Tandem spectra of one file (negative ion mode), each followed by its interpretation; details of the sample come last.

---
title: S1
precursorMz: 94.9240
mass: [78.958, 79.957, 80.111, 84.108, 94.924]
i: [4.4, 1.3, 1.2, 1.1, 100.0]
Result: Likely inorganic or metal-containing ion. This scan alone may not settle the call. tR 396 s. Collision energy 40.

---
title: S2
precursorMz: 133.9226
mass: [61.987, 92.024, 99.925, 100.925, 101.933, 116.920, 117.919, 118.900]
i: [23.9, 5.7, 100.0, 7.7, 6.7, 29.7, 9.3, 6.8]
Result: Likely inorganic or metal-containing ion. tR 396 s. Collision energy 40.

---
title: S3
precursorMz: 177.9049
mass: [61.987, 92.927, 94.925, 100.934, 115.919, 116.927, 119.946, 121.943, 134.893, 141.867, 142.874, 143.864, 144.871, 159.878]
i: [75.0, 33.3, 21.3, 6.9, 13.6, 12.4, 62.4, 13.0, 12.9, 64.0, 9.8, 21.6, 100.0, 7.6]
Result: Likely inorganic or metal-containing ion. tR 396 s. Collision energy 40.

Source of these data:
Organism or sample type: Homo sapiens
Acquired on: Thermo Q Exactive HF-X Orbitrap
Sample: genotype: ESRP1 knockdown (shRNA); strain: SNU-668 Erastin-resistant; method: negative ion mode; material: gastric cancer cells; sample source: siESRP1_5; treatment: Knockout
Dataset: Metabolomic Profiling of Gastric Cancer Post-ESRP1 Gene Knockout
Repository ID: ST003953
